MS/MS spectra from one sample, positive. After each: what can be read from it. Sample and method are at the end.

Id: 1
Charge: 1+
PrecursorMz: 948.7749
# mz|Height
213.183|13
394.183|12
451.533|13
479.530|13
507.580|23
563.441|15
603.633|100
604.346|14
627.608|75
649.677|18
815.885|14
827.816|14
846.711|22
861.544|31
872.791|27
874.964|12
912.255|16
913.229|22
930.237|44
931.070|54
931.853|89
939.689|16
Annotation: Tentative composition C57H107NO7P+. tR 4261 s.

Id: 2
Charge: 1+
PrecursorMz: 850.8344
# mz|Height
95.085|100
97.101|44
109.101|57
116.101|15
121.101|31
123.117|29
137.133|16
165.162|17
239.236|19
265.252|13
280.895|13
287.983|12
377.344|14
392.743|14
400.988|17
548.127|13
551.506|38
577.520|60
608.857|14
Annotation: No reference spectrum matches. Formula: undetermined. Small ions: 137.133 C10H17+, 123.117 C9H15+, 121.101 C9H13+, 109.101 C8H13+, 97.101 C7H13+, 95.085 C7H11+. tR 4311 s.

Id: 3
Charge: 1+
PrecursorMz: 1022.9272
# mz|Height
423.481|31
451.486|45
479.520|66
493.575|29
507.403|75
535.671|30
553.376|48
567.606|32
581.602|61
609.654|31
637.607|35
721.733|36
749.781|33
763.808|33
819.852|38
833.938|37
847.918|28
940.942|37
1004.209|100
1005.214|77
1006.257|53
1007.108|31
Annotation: Tentative composition C63H124NO8+. A better scan would help confirm this. tR 4321 s.

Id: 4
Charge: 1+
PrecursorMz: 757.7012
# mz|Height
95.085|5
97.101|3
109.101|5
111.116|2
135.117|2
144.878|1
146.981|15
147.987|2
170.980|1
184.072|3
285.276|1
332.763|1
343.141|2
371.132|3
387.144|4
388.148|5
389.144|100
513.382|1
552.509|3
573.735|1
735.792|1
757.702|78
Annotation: Tentative composition C48H94NaO4+. Another ion of the same compound would help confirm this. Much of the strong signal is not assigned to this ion. tR 4375 s.

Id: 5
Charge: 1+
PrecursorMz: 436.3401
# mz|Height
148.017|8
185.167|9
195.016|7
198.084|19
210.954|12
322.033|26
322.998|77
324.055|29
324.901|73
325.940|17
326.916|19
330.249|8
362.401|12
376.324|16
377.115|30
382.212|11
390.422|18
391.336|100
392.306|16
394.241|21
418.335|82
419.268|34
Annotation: Tentative composition C26H46NO4+. Much of the strong signal is not assigned to this ion. tR 4439 s.

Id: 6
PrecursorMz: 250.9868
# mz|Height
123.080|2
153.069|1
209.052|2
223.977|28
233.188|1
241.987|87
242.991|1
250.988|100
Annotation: Likely inorganic or metal-containing ion. tR 4627 s.

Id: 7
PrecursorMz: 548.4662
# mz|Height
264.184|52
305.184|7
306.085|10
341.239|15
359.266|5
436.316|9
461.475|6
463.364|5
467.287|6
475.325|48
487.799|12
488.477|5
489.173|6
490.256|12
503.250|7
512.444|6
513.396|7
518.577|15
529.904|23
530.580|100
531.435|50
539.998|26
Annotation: Tentative composition C34H62NO4+. Much of the strong signal is not assigned to this ion. tR 4670 s.

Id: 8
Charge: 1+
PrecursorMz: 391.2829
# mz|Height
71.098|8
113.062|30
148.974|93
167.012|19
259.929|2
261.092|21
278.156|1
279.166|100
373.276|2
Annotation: Tentative composition C24H39O4+. Much of the strong signal is not assigned to this ion. tR 4675 s.

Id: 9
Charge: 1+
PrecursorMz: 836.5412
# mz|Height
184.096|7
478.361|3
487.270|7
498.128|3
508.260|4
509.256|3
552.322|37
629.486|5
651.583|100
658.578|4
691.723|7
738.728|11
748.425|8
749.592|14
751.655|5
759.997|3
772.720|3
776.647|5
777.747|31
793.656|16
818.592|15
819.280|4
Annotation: Tentative composition C46H79NO10P+. tR 4864 s.
Assigned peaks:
  184.096 C9H14NO3+
  487.270 C28H39O7+
  552.322 C30H49O7P+•

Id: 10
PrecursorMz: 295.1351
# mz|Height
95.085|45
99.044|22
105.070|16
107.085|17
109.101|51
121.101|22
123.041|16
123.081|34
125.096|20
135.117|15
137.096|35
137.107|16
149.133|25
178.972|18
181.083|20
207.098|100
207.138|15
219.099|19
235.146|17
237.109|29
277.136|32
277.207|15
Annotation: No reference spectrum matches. Formula: undetermined. Small ions: 135.117 C10H15+, 125.096 C8H13O+, 123.081 C8H11O+, 121.101 C9H13+, 109.101 C8H13+, 107.085 C8H11+, 105.070 C8H9+, 99.044 C5H7O2+, 95.085 C7H11+. tR 4864 s.

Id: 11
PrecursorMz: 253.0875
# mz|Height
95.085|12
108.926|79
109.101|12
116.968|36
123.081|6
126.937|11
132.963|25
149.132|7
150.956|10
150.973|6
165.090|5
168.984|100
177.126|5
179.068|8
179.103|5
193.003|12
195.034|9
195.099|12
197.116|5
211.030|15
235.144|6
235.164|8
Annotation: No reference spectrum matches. Formula: undetermined. Small ions: 109.101 C8H13+, 95.085 C7H11+. tR 4915 s.

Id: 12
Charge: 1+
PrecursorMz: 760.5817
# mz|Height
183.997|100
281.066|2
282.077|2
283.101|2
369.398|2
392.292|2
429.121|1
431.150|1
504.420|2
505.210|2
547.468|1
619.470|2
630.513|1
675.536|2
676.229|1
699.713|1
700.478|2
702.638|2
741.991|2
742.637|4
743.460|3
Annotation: Tentative composition C42H83NO8P+. Another ion of the same compound would help confirm this. Much of the strong signal is not assigned to this ion. tR 5028 s.

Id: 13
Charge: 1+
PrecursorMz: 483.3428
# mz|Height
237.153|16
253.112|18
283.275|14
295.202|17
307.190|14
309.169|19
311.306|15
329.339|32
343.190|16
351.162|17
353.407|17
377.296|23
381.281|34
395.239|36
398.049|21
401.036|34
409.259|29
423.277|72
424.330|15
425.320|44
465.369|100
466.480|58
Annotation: Tentative composition C29H48NaO4+. Another ion of the same compound would help confirm this. tR 5221 s.

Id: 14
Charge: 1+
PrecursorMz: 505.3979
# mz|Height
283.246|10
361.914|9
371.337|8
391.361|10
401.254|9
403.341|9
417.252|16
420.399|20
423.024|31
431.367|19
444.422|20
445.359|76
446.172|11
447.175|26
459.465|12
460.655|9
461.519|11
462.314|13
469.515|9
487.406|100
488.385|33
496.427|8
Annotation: Tentative composition C30H53N2O4+. A better scan would help confirm this. tR 5301 s.

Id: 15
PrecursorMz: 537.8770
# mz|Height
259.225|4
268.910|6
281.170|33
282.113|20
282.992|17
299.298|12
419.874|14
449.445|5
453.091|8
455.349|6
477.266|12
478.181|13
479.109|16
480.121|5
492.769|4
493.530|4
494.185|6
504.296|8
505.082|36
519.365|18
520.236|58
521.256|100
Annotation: Likely inorganic or metal-containing ion. A better scan would help confirm this. tR 5303 s.

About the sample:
Organism: Mus musculus
Mass spectrometer: LTQ Orbitrap Velos
Run details: method: LC-MS/MS lipidomics, positive mode, C18 150 mm; strain: C57BL/6J; time: 2 days; treatment: mock (PBS); material: brain cortex; extract: MPLEx chloroform/methanol, lipid phase
Title: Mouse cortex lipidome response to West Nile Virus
